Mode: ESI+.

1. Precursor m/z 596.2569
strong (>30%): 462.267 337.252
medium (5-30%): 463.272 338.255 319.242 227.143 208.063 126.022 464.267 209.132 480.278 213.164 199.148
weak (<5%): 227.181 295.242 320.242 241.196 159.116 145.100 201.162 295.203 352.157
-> Ion formula C26H46NO10S2+; adduct and structure open. RT 4.0 min.

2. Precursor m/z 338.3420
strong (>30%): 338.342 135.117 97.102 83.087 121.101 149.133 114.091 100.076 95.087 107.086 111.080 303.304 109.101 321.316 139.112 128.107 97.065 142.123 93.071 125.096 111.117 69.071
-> C22H44NO+; most likely C22H43NO as [M+H]+. No structure assigned. (p = 0.97). RT 9.2 min.
Peak formulas, by exact mass: 338.342 C22H44NO+ (precursor); 321.316 C22H41O+ (NH3 lost); 303.304 C22H39+ (H2O + NH3 lost); 149.133 C11H17+ (C11H27NO lost); 142.123 C8H16NO+ (C14H28 lost); 139.112 C9H15O+ (C13H29N lost); 135.117 C10H15+; 128.107 C7H14NO+; 125.096 C8H13O+; 121.101 C9H13+; 114.091 C6H12NO+; 111.117 C8H15+; 111.080 C7H11O+; 109.101 C8H13+; 107.086 C8H11+; 100.076 C5H10NO+; 97.102 C7H13+; 97.065 C6H9O+

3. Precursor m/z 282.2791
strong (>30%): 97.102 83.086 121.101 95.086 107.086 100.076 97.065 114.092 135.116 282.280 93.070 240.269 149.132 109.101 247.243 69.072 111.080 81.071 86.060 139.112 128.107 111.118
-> C18H36NO+; most likely C18H35NO as [M+H]+. No structure assigned. (p = 0.82). RT 8.0 min.
Peak formulas, by exact mass: 282.280 C18H36NO+ (precursor); 247.243 C18H31+ (H2O + NH3 lost); 240.269 C16H34N+ (C2H2O lost); 149.132 C11H17+ (C7H19NO lost); 139.112 C9H15O+ (C9H21N lost); 135.116 C10H15+ (C8H21NO lost); 128.107 C7H14NO+ (C11H22 lost); 121.101 C9H13+ (C9H23NO lost); 114.092 C6H12NO+ (C12H24 lost); 111.080 C7H11O+ (C11H25N lost); 109.101 C8H13+ (C10H23NO lost); 107.086 C8H11+ (C10H25NO lost); 100.076 C5H10NO+ (C13H26 lost); 97.102 C7H13+ (C11H23NO lost); 97.065 C6H9O+ (C12H27N lost); 95.086 C7H11+ (C11H25NO lost); 93.070 C7H9+ (C11H27NO lost); 86.060 C4H8NO+ (C14H28 lost)

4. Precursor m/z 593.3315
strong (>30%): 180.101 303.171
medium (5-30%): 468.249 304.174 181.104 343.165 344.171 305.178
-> Tentatively Urobilinogen, CCC1=C(C)C(Cc2[nH]c(Cc3[nH]c(CC4NC(=O)C(C)=C4CC)c(C)c3CCC(=O)O)c(CCC(=O)O)c2C)NC1=O (C33H44N4O6, [M+H]+). (p = 0.65). RT 5.3 min.
Chance of each structure for C33H44N4O6 [M+H]+: Urobilinogen, CCC1=C(C)C(Cc2[nH]c(Cc3[nH]c(CC4NC(=O)C(C)=C4CC)c(C)c3CCC(=O)O)c(CCC(=O)O)c2C)NC1=O 65%; CCC1=C(C)C(Cc2[nH]c(Cc3[nH]c(CC4NC(=O)C(CC)=C4C)c(C)c3CCC(=O)O)c(CCC(=O)O)c2C)NC1=O 6%; not listed 29%
Peak formulas, by exact mass: 468.249 C26H34N3O5+ (C7H11NO lost); 343.165 C19H23N2O4+; 303.171 C17H23N2O3+; 180.101 C10H14NO2+

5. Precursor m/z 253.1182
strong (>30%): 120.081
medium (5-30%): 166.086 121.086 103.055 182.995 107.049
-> [M+H]+ of C12H16N2O4; a weak lead is Ser-phe, NC(CO)C(=O)NC(Cc1ccccc1)C(=O)O or something close to it. (p = 0.67). RT 0.9 min.
Chance of each structure for C12H16N2O4 [M+H]+: Ser-phe, NC(CO)C(=O)NC(Cc1ccccc1)C(=O)O 67%; not listed 33%
Peak formulas, by exact mass: 166.086 C9H12NO2+ (C3H5NO2 lost); 120.081 C8H10N+ (C4H7NO4 lost); 107.049 C7H7O+ (C5H10N2O3 lost); 103.055 C8H7+ (C4H10N2O4 lost)

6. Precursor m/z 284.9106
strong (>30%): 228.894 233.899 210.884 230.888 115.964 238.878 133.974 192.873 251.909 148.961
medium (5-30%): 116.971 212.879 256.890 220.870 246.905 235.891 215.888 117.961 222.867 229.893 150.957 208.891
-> Reads as inorganic or metal-containing ion. (p = 0.80). RT 10.3 min.

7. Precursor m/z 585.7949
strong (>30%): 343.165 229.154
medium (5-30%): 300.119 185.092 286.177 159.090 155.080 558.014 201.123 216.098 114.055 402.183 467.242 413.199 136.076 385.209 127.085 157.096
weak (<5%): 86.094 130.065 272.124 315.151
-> Small ions: 136.076 C8H10NO+, 114.055 C5H8NO2+. No confident formula. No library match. RT 4.2 min.

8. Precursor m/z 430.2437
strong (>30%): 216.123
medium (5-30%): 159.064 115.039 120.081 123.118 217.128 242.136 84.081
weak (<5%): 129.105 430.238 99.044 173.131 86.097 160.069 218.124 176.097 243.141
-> Likely COC(=O)CCC(=O)OCCN1C(C)(C)CC(OC(=O)CCC(=O)OC)CC1(C)C (C21H35NO8, [M+H]+). Likely class: Carboxylic acids and derivatives. (p = 0.77). RT 3.4 min.
Chance of each structure for C21H35NO8 [M+H]+: COC(=O)CCC(=O)OCCN1C(C)(C)CC(OC(=O)CCC(=O)OC)CC1(C)C 77%; not listed 23%
Peak formulas, by exact mass: 430.238 C21H36NO8+ (precursor); 216.123 C10H18NO4+; 159.064 C7H11O4+; 123.118 C9H15+; 120.081 C8H10N+; 115.039 C5H7O3+; 99.044 C5H7O2+; 84.081 C5H10N+ tetrahydropyridinium (piperidine type)

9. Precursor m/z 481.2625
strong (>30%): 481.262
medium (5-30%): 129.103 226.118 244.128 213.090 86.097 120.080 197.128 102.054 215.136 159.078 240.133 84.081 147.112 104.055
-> Small ions: 129.103 C6H13N2O+, 102.054 C4H8NO2+, 84.081 C5H10N+. No confident formula. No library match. RT 3.1 min.

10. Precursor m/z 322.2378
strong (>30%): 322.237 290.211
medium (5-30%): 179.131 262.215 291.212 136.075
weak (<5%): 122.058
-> [M+H]+ of C19H31NO3; a weak lead is methyl 12-(5-hydroxy-6-methyl-2-pyridinyl)dodecanoate, COC(=O)CCCCCCCCCCCc1ccc(O)c(C)n1 or something close to it. (p = 0.51). RT 4.8 min.
Chance of each structure for C19H31NO3 [M+H]+: methyl 12-(5-hydroxy-6-methyl-2-pyridinyl)dodecanoate, COC(=O)CCCCCCCCCCCc1ccc(O)c(C)n1 27%; not listed 73%
Peak formulas, by exact mass: 322.237 C19H32NO3+ (precursor); 290.211 C18H28NO2+ (CH4O lost); 179.131 C11H17NO+•; 136.075 C8H10NO+ (C11H22O2 lost)

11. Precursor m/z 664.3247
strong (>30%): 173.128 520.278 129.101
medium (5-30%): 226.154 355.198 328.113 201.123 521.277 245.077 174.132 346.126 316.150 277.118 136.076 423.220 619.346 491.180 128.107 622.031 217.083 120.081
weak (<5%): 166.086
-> Small ions: 136.076 C8H10NO+, 128.107 C7H14NO+. No confident formula. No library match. RT 3.3 min.

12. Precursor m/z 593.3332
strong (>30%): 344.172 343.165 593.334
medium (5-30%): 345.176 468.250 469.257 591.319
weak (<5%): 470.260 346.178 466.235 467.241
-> C33H45N4O6+; most likely C33H44N4O6 as [M+H]+. No structure assigned. (p = 0.88). RT 4.1 min.
Chance of each structure for C33H44N4O6 [M+H]+: CCC1=C(C)C(=O)NC1CC1=NC(=Cc2[nH]c(CC3NC(=O)C(CC)C3C)c(C)c2CCC(=O)O)C(CCC(=O)O)=C1C (in silico) 12%; CCC=C(C)C(Cc1[nH]c(C=C2N=C(CC3NC(=O)C(C)=C3CC)C(C)=C2CCC(=O)O)c(CCC(=O)O)c1C)NC=O 4%; not listed 84%
Peak formulas, by exact mass: 593.334 C33H45N4O6+ (precursor); 468.250 C26H34N3O5+ (C7H11NO lost); 344.172 C19H24N2O4+•; 343.165 C19H23N2O4+

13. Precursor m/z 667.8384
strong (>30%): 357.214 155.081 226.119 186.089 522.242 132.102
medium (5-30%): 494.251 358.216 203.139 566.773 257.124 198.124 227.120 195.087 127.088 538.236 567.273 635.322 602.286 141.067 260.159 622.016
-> Small ions: 132.102 C6H14NO2+. No confident formula. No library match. RT 3.5 min.

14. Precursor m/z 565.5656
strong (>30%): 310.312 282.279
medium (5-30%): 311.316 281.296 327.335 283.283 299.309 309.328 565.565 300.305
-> Ion formula C36H73N2O2+; adduct and structure open. RT 9.5 min.

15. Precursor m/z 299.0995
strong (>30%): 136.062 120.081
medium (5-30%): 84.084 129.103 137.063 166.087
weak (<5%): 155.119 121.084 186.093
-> Tentative composition C14H16N2NaO4+. This ion alone may not settle the call. RT 1.1 min.

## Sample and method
Sample origin: Mus musculus
Acquired on: impact
Method: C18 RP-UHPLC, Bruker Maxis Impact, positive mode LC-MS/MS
Tags: GNPS, Metabolomics, mus musculus
